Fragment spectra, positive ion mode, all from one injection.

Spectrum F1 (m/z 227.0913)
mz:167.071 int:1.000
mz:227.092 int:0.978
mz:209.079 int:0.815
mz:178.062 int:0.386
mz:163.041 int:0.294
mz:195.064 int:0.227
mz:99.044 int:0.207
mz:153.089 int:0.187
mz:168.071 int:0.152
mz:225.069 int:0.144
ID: The ion is C11H15O5+. Eluted at 1.9 min.

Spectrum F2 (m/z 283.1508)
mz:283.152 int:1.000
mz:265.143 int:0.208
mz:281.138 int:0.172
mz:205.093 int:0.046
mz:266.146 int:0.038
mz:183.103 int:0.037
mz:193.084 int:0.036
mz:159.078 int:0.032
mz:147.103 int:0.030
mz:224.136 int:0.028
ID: Best ion formula, uncertain: C13H24NaO5+. A better scan would help confirm this. Eluted at 2.2 min.

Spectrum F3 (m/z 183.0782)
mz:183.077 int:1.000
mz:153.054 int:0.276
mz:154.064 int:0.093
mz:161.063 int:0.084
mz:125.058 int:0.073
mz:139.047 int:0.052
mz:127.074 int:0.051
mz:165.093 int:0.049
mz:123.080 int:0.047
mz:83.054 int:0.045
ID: Best ion formula, uncertain: C6H16O4P+. A better scan would help confirm this. Eluted at 2.0 min.

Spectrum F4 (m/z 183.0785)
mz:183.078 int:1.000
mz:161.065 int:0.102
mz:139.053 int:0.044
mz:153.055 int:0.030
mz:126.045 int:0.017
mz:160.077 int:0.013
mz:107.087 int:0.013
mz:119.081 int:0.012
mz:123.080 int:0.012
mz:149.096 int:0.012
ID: Best ion formula, uncertain: C6H16O4P+. A better scan would help confirm this. Eluted at 2.1 min.

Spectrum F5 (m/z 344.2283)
mz:185.081 int:1.000 C9H13O4+ (loss of C5H21NO4)
mz:327.202 int:0.807 C14H31O8+ (loss of NH3)
mz:153.054 int:0.248 C8H9O3+ (loss of C6H25NO5)
mz:89.060 int:0.217 C4H9O2+ (*CCOCCO)
mz:154.063 int:0.150 C8H10O3+•
mz:328.208 int:0.131
mz:133.086 int:0.118 C6H13O3+ (*CCOCCOCCO)
mz:125.060 int:0.113 C7H9O2+
mz:221.138 int:0.094
mz:177.109 int:0.084
ID: [M+NH4]+ of C14H30O8, probably heptaethylene glycol, OCCOCCOCCOCCOCCOCCOCCO. Estimated probability 0.88. Eluted at 2.0 min.
Ranked candidates for C14H30O8 [M+NH4]+: heptaethylene glycol, OCCOCCOCCOCCOCCOCCOCCO: 88%; not listed: 12%

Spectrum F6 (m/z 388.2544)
mz:371.227 int:1.000 C16H35O9+ (loss of NH3)
mz:207.138 int:0.351 C13H19O2+ (loss of C3H19NO7)
mz:89.060 int:0.237 C4H9O2+ (*CCOCCO)
mz:133.086 int:0.209 C6H13O3+ (*CCOCCOCCO)
mz:388.254 int:0.141 C16H38NO9+ precursor
mz:177.111 int:0.116
mz:372.232 int:0.105
mz:95.085 int:0.067 C7H11+
mz:327.199 int:0.052
mz:221.141 int:0.048
ID: [M+NH4]+ of C16H34O9, probably Octaethylene glycol, OCCOCCOCCOCCOCCOCCOCCOCCO. Estimated probability 0.84. Eluted at 2.2 min.
Ranked candidates for C16H34O9 [M+NH4]+: Octaethylene glycol, OCCOCCOCCOCCOCCOCCOCCOCCO: 84%; not listed: 16%

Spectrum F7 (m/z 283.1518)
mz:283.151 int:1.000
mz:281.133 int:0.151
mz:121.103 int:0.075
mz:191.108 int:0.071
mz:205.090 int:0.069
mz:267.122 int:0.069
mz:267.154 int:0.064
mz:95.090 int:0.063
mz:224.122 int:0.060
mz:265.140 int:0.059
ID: Best ion formula, uncertain: C13H24NaO5+. A better scan would help confirm this. Eluted at 2.1 min.

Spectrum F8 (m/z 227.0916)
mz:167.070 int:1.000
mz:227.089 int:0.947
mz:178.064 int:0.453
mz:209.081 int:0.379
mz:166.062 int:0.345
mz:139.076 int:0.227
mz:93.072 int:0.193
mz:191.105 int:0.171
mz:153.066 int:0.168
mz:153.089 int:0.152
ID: Mass differences fit H2O to 209.081, C2H4O2 to 167.070. Eluted at 1.9 min.

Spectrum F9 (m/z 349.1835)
mz:349.183 int:1.000 C14H30NaO8+ precursor
mz:185.081 int:0.264 C9H13O4+ (loss of C5H17NaO4)
mz:158.027 int:0.068
mz:153.055 int:0.050 C8H9O3+ (loss of C6H21NaO5)
mz:186.084 int:0.045
mz:174.056 int:0.037
mz:106.065 int:0.030
mz:154.061 int:0.021
mz:125.059 int:0.015 C7H9O2+
mz:192.048 int:0.015
ID: Tentatively heptaethylene glycol, OCCOCCOCCOCCOCCOCCOCCO (C14H30O8, [M+Na]+). This ion alone may not settle the call. Estimated probability 0.60. Eluted at 2.0 min.

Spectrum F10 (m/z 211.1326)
mz:169.123 int:1.000 C10H17O2+ (loss of C2H2O)
mz:99.043 int:0.777 C5H7O2+ (loss of C7H12O)
mz:211.132 int:0.705 C12H19O3+ precursor
mz:153.089 int:0.487
mz:95.049 int:0.353 C6H7O+ (loss of C6H12O2)
mz:151.112 int:0.324 C10H15O+ (loss of C2H4O2)
mz:93.070 int:0.149 C7H9+ (loss of C5H10O3)
mz:175.111 int:0.134 C12H15O+ (loss of 2 H2O)
mz:111.078 int:0.132
mz:193.123 int:0.103 C12H17O2+ (loss of H2O)
ID: The ion is C12H19O3+. A better scan would help confirm this. Estimated probability 0.98. Eluted at 2.1 min.

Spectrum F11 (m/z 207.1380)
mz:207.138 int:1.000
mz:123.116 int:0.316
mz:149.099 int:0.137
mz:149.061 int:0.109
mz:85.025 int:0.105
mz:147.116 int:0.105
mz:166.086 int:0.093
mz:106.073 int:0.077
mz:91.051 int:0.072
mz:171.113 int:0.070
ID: The ion is C13H19O2+. Eluted at 2.1 min.

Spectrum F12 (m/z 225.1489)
mz:207.137 int:1.000 C13H19O2+ (loss of H2O)
mz:123.116 int:0.729 C9H15+ (loss of C4H6O3)
mz:85.028 int:0.537 C4H5O2+ (loss of C9H16O)
mz:225.148 int:0.341 C13H21O3+ precursor
mz:181.049 int:0.198
mz:189.129 int:0.175
mz:155.069 int:0.151 C8H11O3+ (loss of C5H10)
mz:209.086 int:0.143
mz:208.139 int:0.134
mz:173.084 int:0.130
ID: C13H21O3+; most likely C13H20O3 as [M+H]+. No structure assigned. A better scan would help confirm this. Estimated probability 0.91. Eluted at 2.1 min.

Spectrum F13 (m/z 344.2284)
mz:327.200 int:1.000 C14H31O8+ (loss of NH3)
mz:185.082 int:0.810 C9H13O4+ (loss of C5H21NO4)
mz:133.085 int:0.423 C6H13O3+ (*CCOCCOCCO)
mz:89.060 int:0.392 C4H9O2+ (*CCOCCO)
mz:153.053 int:0.170
mz:177.112 int:0.146 C8H17O4+ (*CCOCCOCCOCCO)
mz:328.208 int:0.135
mz:154.062 int:0.089
mz:344.227 int:0.084 C14H34NO8+ precursor
mz:125.059 int:0.067 C7H9O2+
ID: [M+NH4]+ of C14H30O8, probably heptaethylene glycol, OCCOCCOCCOCCOCCOCCOCCO. Class: Organooxygen compounds. Estimated probability 0.89. Eluted at 2.0 min.
Ranked candidates for C14H30O8 [M+NH4]+: heptaethylene glycol, OCCOCCOCCOCCOCCOCCOCCO: 89%; not listed: 11%

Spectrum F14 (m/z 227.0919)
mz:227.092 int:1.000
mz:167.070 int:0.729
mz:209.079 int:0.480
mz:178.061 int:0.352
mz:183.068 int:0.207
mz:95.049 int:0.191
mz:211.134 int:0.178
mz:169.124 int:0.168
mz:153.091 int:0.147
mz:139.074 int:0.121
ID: Best ion formula, uncertain: C11H15O5+. Eluted at 1.9 min.

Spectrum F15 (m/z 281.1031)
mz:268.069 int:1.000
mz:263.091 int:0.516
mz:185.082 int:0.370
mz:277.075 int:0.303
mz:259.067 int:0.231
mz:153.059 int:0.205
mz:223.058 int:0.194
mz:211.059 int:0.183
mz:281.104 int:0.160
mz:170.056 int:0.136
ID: Best ion formula, uncertain: C14H17O6+. A better scan would help confirm this. Much of the strong signal is not assigned to this ion. Eluted at 1.9 min.

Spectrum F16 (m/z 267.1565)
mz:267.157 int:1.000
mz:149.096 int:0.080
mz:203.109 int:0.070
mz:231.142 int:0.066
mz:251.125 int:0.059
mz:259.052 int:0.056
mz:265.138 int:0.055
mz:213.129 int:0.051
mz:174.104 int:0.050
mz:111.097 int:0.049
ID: Best ion formula, uncertain: C13H24NaO4+. A better scan would help confirm this. Eluted at 2.3 min.

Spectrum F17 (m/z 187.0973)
mz:123.081 int:1.000 C8H11O+ (loss of CH2O2 + H2O)
mz:187.096 int:0.450 C9H15O4+ precursor
mz:95.085 int:0.425 C7H11+ (loss of C2H4O4)
mz:141.094 int:0.412
mz:169.087 int:0.409 C9H13O3+ (loss of H2O)
mz:151.071 int:0.351
mz:79.053 int:0.147
mz:144.052 int:0.147
mz:81.070 int:0.118 C6H9+ (loss of C3H6O4)
mz:124.053 int:0.118 C7H8O2+•
ID: C9H15O4+; most likely C9H14O4 as [M+H]+. No structure assigned. A better scan would help confirm this. Estimated probability 0.91. Eluted at 2.1 min.

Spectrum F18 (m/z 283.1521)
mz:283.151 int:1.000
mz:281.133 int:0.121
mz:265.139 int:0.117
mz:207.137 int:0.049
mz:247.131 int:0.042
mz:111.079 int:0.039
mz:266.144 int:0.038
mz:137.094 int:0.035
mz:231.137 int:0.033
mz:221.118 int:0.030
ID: Best ion formula, uncertain: C13H24NaO5+. A better scan would help confirm this. Eluted at 2.2 min.

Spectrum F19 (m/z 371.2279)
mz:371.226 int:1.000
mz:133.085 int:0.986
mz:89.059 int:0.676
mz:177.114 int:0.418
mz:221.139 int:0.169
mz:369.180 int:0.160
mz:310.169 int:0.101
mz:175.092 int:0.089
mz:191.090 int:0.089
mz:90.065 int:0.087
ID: The ion is C16H35O9+. Eluted at 2.2 min.

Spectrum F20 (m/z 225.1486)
mz:123.117 int:1.000 C9H15+ (loss of C4H6O3)
mz:181.048 int:0.793
mz:207.137 int:0.696 C13H19O2+ (loss of H2O)
mz:85.029 int:0.583 C4H5O2+ (loss of C9H16O)
mz:225.147 int:0.364 C13H21O3+ precursor
mz:155.069 int:0.250 C8H11O3+ (loss of C5H10)
mz:81.070 int:0.207 C6H9+ (loss of C7H12O3)
mz:149.091 int:0.190
mz:140.044 int:0.152
mz:209.083 int:0.147
ID: The ion is C13H21O3+. A better scan would help confirm this. Estimated probability 0.97. Eluted at 2.1 min.
Ranked candidates for C13H20O3 [M+H]+: CC(=O)CC(=O)C1=C(C)CC(O)CC1(C)C: 13%; not listed: 87%

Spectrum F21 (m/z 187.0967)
mz:187.096 int:1.000 C9H15O4+ precursor
mz:123.081 int:0.686 C8H11O+ (loss of CH2O2 + H2O)
mz:169.085 int:0.461 C9H13O3+ (loss of H2O)
mz:151.076 int:0.356 C9H11O2+ (loss of 2 H2O)
mz:95.085 int:0.330 C7H11+ (loss of C2H4O4)
mz:141.090 int:0.321
mz:79.056 int:0.172
mz:125.095 int:0.127
mz:81.071 int:0.122
mz:167.047 int:0.076
ID: C9H15O4+; most likely C9H14O4 as [M+H]+. No structure assigned. A better scan would help confirm this. Estimated probability 0.91. Eluted at 2.1 min.

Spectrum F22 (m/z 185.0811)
mz:185.081 int:1.000 C9H13O4+ precursor
mz:153.055 int:0.405 C8H9O3+ (loss of CH4O)
mz:125.060 int:0.256 C7H9O2+ (loss of C2H4O2)
mz:154.062 int:0.228 C8H10O3+•
mz:170.055 int:0.079
mz:139.041 int:0.044
mz:127.036 int:0.042
mz:110.038 int:0.038
mz:95.013 int:0.038 C5H3O2+ (loss of C4H10O2)
mz:109.063 int:0.016
ID: C9H13O4+; most likely C9H12O4 as [M+H]+. No structure assigned. A better scan would help confirm this. Estimated probability 0.91. Eluted at 2.0 min.

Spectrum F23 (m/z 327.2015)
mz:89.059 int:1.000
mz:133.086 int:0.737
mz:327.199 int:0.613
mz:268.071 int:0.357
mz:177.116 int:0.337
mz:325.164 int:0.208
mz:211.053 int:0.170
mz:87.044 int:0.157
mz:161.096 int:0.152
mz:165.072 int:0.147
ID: Small ions: 133.086 C6H13O3+, 89.059 C4H9O2+, 87.044 C4H7O2+. Often a marker: 133.086 (polyethylene glycol unit), 89.059 (polyethylene glycol unit); isomers are possible. Eluted at 2.0 min.

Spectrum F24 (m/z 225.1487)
mz:123.117 int:1.000 C9H15+ (loss of C4H6O3)
mz:207.137 int:0.918 C13H19O2+ (loss of H2O)
mz:85.029 int:0.769 C4H5O2+ (loss of C9H16O)
mz:181.049 int:0.589
mz:225.149 int:0.494 C13H21O3+ precursor
mz:149.093 int:0.208
mz:125.061 int:0.201
mz:208.143 int:0.188
mz:155.068 int:0.165
mz:209.150 int:0.157
ID: C13H21O3+; most likely C13H20O3 as [M+H]+. No structure assigned. A better scan would help confirm this. Estimated probability 0.91. Eluted at 2.1 min.

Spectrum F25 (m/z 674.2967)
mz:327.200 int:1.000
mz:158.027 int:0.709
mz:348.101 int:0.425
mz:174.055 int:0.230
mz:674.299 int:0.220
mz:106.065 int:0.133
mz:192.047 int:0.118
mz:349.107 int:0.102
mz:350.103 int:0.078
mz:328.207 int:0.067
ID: Small ions: 106.065 C7H8N+. Eluted at 2.1 min.

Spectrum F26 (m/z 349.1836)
mz:349.184 int:1.000 C14H30NaO8+ precursor
mz:185.081 int:0.242 C9H13O4+ (loss of C5H17NaO4)
mz:158.027 int:0.072
mz:186.084 int:0.038
mz:106.065 int:0.037
mz:153.055 int:0.035 C8H9O3+ (loss of C6H21NaO5)
mz:174.055 int:0.032
mz:154.061 int:0.026
mz:192.047 int:0.018
mz:125.060 int:0.013 C7H9O2+
ID: Tentatively heptaethylene glycol, OCCOCCOCCOCCOCCOCCOCCO (C14H30O8, [M+Na]+). Class: Organooxygen compounds. This ion alone may not settle the call. Estimated probability 0.60. Eluted at 2.0 min.

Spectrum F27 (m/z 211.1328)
mz:211.132 int:1.000 C12H19O3+ precursor
mz:169.122 int:0.960 C10H17O2+ (loss of C2H2O)
mz:99.043 int:0.834 C5H7O2+ (loss of C7H12O)
mz:153.089 int:0.673
mz:151.111 int:0.332
mz:95.048 int:0.282 C6H7O+ (loss of C6H12O2)
mz:135.081 int:0.175 C9H11O+ (loss of C3H8O2)
mz:195.058 int:0.175
mz:109.062 int:0.172
mz:193.119 int:0.141
ID: C12H19O3+; most likely C12H18O3 as [M+H]+. No structure assigned. A better scan would help confirm this. Estimated probability 0.90. Eluted at 2.0 min.

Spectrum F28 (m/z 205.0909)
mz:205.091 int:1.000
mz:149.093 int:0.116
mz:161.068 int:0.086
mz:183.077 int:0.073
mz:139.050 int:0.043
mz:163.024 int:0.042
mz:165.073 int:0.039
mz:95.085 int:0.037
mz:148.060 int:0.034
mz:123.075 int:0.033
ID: Small ions: 95.085 C7H11+. Eluted at 2.2 min.

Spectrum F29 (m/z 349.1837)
mz:349.184 int:1.000 C14H30NaO8+ precursor
mz:185.081 int:0.308 C9H13O4+ (loss of C5H17NaO4)
mz:158.027 int:0.070
mz:153.054 int:0.056 C8H9O3+ (loss of C6H21NaO5)
mz:186.084 int:0.054
mz:174.055 int:0.050
mz:154.062 int:0.027
mz:106.064 int:0.026
mz:192.047 int:0.018
mz:125.059 int:0.014 C7H9O2+
ID: Tentatively heptaethylene glycol, OCCOCCOCCOCCOCCOCCOCCO (C14H30O8, [M+Na]+). This ion alone may not settle the call. Estimated probability 0.58. Eluted at 2.0 min.

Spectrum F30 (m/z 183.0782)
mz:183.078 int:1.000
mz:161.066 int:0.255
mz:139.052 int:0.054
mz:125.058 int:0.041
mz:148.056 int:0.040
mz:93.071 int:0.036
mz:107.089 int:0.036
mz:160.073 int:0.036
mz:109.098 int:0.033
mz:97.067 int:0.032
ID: Best ion formula, uncertain: C6H16O4P+. A better scan would help confirm this. Eluted at 2.1 min.

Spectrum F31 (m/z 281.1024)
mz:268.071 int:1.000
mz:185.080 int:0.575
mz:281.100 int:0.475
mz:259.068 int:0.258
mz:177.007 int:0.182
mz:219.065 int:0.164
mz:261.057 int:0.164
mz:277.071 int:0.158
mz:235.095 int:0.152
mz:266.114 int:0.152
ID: The ion is C14H17O6+. A better scan would help confirm this. Much of the strong signal is not assigned to this ion. Eluted at 1.9 min.

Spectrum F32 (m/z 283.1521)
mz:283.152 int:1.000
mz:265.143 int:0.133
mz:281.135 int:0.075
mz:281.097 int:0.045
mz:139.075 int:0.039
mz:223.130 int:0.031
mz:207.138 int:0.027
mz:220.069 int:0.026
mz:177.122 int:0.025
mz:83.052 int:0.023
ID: Best ion formula, uncertain: C13H24NaO5+. A better scan would help confirm this. Eluted at 2.2 min.

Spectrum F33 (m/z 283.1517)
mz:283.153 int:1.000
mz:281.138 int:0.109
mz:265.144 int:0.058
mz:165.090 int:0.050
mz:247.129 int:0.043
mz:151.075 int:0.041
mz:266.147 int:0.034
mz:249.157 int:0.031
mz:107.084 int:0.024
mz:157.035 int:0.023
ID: Best ion formula, uncertain: C13H24NaO5+. A better scan would help confirm this. Eluted at 2.2 min.

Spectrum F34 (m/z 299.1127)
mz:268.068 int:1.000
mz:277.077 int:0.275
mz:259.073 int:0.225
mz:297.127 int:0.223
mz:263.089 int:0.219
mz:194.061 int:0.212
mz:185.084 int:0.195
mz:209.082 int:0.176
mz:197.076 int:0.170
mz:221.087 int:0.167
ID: Best ion formula, uncertain: C14H19O7+. This ion alone may not settle the call. Much of the strong signal is not assigned to this ion. Eluted at 1.9 min.
